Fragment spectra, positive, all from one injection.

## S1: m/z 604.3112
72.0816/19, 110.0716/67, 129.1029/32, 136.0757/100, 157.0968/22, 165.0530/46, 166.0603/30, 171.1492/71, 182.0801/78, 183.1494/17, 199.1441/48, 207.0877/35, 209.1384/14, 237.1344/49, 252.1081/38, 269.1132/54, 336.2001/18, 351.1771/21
By mass alone: 171.1492 C9H19N2O+, 166.0603 C7H8N3O2+, 157.0968 C7H13N2O2+, 136.0757 C8H10NO+. It comes off at 229 s.

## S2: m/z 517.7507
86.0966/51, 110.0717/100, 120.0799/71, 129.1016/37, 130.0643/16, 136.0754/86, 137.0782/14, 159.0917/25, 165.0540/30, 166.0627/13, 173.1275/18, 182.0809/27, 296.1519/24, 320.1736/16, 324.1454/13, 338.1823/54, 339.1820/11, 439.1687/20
By mass alone: 173.1275 C8H17N2O2+, 159.0917 C10H11N2+, 136.0754 C8H10NO+, 129.1016 C6H13N2O+, 86.0966 C5H12N+. It comes off at 218 s.

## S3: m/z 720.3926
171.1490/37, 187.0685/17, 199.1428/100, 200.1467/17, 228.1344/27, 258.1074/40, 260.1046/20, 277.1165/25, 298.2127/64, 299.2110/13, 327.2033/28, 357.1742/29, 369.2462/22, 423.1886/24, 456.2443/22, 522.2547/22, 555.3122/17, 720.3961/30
By mass alone: 171.1490 C9H19N2O+. It comes off at 204 s.

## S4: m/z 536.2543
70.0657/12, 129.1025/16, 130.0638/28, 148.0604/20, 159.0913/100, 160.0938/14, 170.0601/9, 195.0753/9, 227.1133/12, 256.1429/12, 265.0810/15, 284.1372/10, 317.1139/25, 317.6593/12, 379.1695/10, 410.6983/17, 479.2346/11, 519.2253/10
By mass alone: 159.0913 C10H11N2+, 148.0604 C5H10NO4+. It comes off at 207 s.

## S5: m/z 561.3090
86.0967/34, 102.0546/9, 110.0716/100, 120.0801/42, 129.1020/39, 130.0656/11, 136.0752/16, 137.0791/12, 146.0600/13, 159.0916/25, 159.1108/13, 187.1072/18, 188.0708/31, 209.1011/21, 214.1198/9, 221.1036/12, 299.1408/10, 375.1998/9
By mass alone: 159.0916 C10H11N2+, 136.0752 C8H10NO+, 129.1020 C6H13N2O+, 120.0801 C8H10N+, 102.0546 C4H8NO2+, 86.0967 C5H12N+. It comes off at 217 s.

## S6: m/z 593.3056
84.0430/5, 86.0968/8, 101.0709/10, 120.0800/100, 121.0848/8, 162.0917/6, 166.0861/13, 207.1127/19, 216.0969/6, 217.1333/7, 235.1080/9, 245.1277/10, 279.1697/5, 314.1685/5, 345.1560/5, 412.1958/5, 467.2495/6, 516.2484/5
By mass alone: 166.0861 C9H12NO2+, 101.0709 C4H9N2O+. It comes off at 230 s.

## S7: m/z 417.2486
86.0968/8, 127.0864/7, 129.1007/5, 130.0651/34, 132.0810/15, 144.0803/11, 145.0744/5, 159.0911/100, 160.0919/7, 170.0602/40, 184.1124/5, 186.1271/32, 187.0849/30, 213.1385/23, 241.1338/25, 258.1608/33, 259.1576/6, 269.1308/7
[M+H]+ of C22H32N4O4; a weak lead is CC(C)CC(NC(=O)C(NC(=O)C(N)Cc1c[nH]c2ccccc12)C(C)C)C(=O)O or something close to it. (p = 0.52). It comes off at 227 s.
Annotated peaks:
- 86.0968: C5H12N+
- 127.0864: C6H11N2O+
- 130.0651: C9H8N+
- 132.0810: C9H10N+
- 144.0803: C10H10N+
- 159.0911: C10H11N2+
- 170.0602: C11H8NO+
- 184.1124: C13H14N+
- 186.1271: C13H16N+
- 213.1385: C14H17N2+
- 241.1338: C15H17N2O+
- 258.1608: C17H22O2+•
Chance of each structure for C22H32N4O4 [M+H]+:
- CC(C)CC(NC(=O)C(NC(=O)C(N)Cc1c[nH]c2ccccc12)C(C)C)C(=O)O (24%)
- CCC(C)C(NC(=O)C(NC(=O)C(N)Cc1c[nH]c2ccccc12)C(C)C)C(=O)O (7%)
- none of these (69%)

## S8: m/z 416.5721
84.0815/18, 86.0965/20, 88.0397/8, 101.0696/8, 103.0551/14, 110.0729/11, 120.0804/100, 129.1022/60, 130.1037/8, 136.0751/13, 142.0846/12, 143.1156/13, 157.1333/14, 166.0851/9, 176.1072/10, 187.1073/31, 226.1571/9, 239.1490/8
By mass alone: 157.1333 C8H17N2O+, 136.0751 C8H10NO+, 129.1022 C6H13N2O+, 120.0804 C8H10N+, 86.0965 C5H12N+. It comes off at 210 s.

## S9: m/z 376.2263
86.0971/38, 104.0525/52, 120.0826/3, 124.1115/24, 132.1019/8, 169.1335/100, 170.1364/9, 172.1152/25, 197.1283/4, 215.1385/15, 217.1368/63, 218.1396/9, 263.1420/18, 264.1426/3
[M+H]+ of C17H33N3O4S; a weak lead is Met-Leu-Leu, CSCCC(N)C(=O)NC(CC(C)C)C(=O)NC(CC(C)C)C(=O)O or something close to it. (p = 0.52). It comes off at 202 s.
Annotated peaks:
- 86.0971: C5H12N+
- 104.0525: C4H10NS+
- 124.1115: C8H14N+
- 132.1019: C6H14NO2+
- 169.1335: C9H17N2O+
- 172.1152: C9H18NS+
- 215.1385: C10H19N2O3+
- 217.1368: C10H21N2OS+
- 263.1420: C11H23N2O3S+

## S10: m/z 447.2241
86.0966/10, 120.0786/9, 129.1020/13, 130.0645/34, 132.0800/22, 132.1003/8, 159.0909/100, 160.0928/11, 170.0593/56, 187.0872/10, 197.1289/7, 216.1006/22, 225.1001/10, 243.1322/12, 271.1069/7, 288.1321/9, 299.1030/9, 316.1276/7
Likely formula C22H30N4O6 ([M+H]+, ion C22H31N4O6+). Likely class: Polypeptides. (p = 0.99). It comes off at 217 s.
Annotated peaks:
- 86.0966: C5H12N+
- 129.1020: C6H13N2O+
- 130.0645: C9H8N+
- 132.0800: C9H10N+
- 159.0909: C10H11N2+
- 170.0593: C11H8NO+
- 187.0872: C11H11N2O+
- 197.1289: C10H17N2O2+
- 216.1006: C13H14NO2+
- 271.1069: C15H15N2O3+
- 316.1276: C16H18N3O4+
Chance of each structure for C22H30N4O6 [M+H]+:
- CC(C)CC(NC(=O)C(CCC(=O)O)NC(=O)C(N)Cc1c[nH]c2ccccc12)C(=O)O (13%)
- CCC(C)C(NC(=O)C(CCC(=O)O)NC(=O)C(N)Cc1c[nH]c2ccccc12)C(=O)O (7%)
- none of these (80%)

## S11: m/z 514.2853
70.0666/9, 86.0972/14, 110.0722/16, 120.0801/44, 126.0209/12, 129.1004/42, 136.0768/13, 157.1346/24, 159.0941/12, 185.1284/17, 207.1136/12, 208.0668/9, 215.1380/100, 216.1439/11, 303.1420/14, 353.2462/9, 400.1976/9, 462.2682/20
By mass alone: 120.0801 C8H10N+. It comes off at 224 s.

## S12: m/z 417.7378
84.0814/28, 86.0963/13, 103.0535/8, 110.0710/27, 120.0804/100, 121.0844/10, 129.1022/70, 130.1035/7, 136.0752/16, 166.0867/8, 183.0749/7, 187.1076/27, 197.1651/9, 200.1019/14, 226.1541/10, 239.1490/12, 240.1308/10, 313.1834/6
By mass alone: 136.0752 C8H10NO+, 129.1022 C6H13N2O+, 120.0804 C8H10N+, 110.0710 C5H8N3+, 86.0963 C5H12N+. It comes off at 208 s.

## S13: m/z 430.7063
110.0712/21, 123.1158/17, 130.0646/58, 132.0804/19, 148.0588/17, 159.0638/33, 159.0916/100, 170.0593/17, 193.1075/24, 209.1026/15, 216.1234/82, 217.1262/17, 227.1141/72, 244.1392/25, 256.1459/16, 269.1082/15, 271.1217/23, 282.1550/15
By mass alone: 159.0916 C10H11N2+, 132.0804 C9H10N+, 130.0646 C9H8N+, 110.0712 C5H8N3+. It comes off at 206 s.

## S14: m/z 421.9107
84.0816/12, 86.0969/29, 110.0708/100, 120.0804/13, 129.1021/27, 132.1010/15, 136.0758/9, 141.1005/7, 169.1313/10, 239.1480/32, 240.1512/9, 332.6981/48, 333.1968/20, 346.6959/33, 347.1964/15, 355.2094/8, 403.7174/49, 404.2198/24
By mass alone: 136.0758 C8H10NO+, 129.1021 C6H13N2O+, 120.0804 C8H10N+, 110.0708 C5H8N3+. It comes off at 205 s.

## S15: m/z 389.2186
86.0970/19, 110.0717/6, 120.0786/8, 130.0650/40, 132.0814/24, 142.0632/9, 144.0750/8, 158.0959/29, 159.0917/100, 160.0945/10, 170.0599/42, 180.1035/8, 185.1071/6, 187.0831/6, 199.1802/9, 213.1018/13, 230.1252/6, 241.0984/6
[M+H]+ of C20H28N4O4; a weak lead is CC(C)CC(N)C(=O)NC(C)C(=O)NC(Cc1c[nH]c2ccccc12)C(=O)O or something close to it. (p = 0.52). It comes off at 216 s.
Annotated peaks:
- 86.0970: C5H12N+
- 110.0717: C5H8N3+
- 130.0650: C9H8N+
- 132.0814: C9H10N+
- 158.0959: C11H12N+
- 159.0917: C10H11N2+
- 170.0599: C11H8NO+
- 185.1071: C12H13N2+
- 187.0831: C6H11N4O3+
- 199.1802: C11H23N2O+
- 213.1018: C13H13N2O+

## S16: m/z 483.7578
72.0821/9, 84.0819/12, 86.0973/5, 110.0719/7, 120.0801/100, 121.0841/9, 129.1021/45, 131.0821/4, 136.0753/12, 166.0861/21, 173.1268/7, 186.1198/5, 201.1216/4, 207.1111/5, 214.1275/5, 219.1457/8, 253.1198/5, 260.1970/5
By mass alone: 166.0861 C9H12NO2+, 136.0753 C8H10NO+, 129.1021 C6H13N2O+, 120.0801 C8H10N+. It comes off at 204 s.

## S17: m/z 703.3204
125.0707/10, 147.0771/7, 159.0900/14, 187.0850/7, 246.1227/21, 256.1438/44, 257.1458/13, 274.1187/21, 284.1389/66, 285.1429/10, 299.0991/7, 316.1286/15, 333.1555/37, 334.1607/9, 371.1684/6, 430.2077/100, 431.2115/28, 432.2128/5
Likely NC(=O)CCC(NC(=O)C(Cc1c[nH]c2ccccc12)NC(=O)C1CCCN1C(=O)C(Cc1c[nH]c2ccccc12)NC(=O)C(N)CO)C(=O)O or a close isomer (C35H42N8O8, [M+H]+). Likely class: Polypeptides. (p = 0.74). It comes off at 226 s.
Annotated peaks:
- 125.0707: C6H9N2O+
- 246.1227: C13H16N3O2+
- 256.1438: C15H18N3O+
- 274.1187: C14H16N3O3+
- 284.1389: C16H18N3O2+
- 299.0991: C12H11N8O2+
- 316.1286: C16H18N3O4+
- 371.1684: C18H27O8+
- 430.2077: C21H28N5O5+
Chance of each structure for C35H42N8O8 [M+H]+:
- NC(=O)CCC(NC(=O)C(Cc1c[nH]c2ccccc12)NC(=O)C1CCCN1C(=O)C(Cc1c[nH]c2ccccc12)NC(=O)C(N)CO)C(=O)O (74%)
- none of these (26%)

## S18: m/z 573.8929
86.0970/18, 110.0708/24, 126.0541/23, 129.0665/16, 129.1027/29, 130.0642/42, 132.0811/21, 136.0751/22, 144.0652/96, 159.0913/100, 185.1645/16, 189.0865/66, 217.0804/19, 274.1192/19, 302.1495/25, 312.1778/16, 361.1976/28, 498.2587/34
By mass alone: 159.0913 C10H11N2+, 144.0652 C6H10NO3+, 136.0751 C8H10NO+, 110.0708 C5H8N3+. It comes off at 210 s.

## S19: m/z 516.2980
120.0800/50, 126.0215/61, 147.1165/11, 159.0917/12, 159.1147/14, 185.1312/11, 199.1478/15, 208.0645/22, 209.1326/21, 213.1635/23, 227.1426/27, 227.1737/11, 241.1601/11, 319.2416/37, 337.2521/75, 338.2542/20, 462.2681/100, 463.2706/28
Composition C26H46NO7S+; not identified further. Likely class: Steroids and steroid derivatives. (p = 1.00). It comes off at 234 s.
Annotated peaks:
- 120.0800: C8H10N+
- 126.0215: C2H8NO3S+
- 147.1165: C11H15+
- 185.1312: C14H17+
- 199.1478: C15H19+
- 209.1326: C16H17+
- 213.1635: C16H21+
- 227.1426: C16H19O+
- 319.2416: C24H31+
- 337.2521: C24H33O+

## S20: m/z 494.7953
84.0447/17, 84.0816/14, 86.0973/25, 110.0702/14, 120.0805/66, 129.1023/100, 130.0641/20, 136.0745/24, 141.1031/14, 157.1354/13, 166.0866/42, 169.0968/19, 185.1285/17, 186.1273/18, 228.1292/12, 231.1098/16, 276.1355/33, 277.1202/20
By mass alone: 169.0968 C8H13N2O2+, 129.1023 C6H13N2O+, 120.0805 C8H10N+. It comes off at 210 s.

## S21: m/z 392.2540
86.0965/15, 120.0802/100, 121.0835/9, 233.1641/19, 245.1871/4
[M+H]+ of C21H33N3O4; a weak lead is Phe-Leu-Ile, CCC(C)C(NC(=O)C(CC(C)C)NC(=O)C(N)Cc1ccccc1)C(=O)O or something close to it. Likely class: Polypeptides. (p = 0.53). It comes off at 230 s.
Annotated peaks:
- 86.0965: C5H12N+
- 120.0802: C8H10N+
- 233.1641: C14H21N2O+

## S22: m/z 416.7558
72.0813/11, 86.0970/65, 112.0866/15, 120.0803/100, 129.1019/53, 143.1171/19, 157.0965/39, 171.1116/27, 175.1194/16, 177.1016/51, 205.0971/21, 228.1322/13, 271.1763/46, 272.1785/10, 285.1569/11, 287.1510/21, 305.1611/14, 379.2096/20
By mass alone: 157.0965 C7H13N2O2+, 129.1019 C6H13N2O+, 120.0803 C8H10N+, 112.0866 C5H10N3+. It comes off at 229 s.

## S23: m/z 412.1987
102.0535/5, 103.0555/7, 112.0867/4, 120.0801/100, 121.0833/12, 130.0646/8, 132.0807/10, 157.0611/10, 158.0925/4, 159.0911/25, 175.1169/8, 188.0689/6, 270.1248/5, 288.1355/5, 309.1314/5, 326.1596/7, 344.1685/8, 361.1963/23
By mass alone: 159.0911 C10H11N2+, 132.0807 C9H10N+, 130.0646 C9H8N+, 120.0801 C8H10N+. It comes off at 234 s.

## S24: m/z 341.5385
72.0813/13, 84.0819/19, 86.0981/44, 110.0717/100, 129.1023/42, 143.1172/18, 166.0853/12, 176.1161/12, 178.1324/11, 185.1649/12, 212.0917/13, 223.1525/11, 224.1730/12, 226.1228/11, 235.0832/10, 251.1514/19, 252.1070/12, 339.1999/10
By mass alone: 129.1023 C6H13N2O+. It comes off at 196 s.

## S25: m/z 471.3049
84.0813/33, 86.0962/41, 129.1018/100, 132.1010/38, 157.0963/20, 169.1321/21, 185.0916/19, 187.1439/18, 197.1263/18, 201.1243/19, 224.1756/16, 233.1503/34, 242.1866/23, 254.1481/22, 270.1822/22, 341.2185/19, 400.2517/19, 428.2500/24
By mass alone: 129.1018 C6H13N2O+, 86.0962 C5H12N+. It comes off at 219 s.

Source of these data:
Species: Mus musculus
MS platform: impact
Preparation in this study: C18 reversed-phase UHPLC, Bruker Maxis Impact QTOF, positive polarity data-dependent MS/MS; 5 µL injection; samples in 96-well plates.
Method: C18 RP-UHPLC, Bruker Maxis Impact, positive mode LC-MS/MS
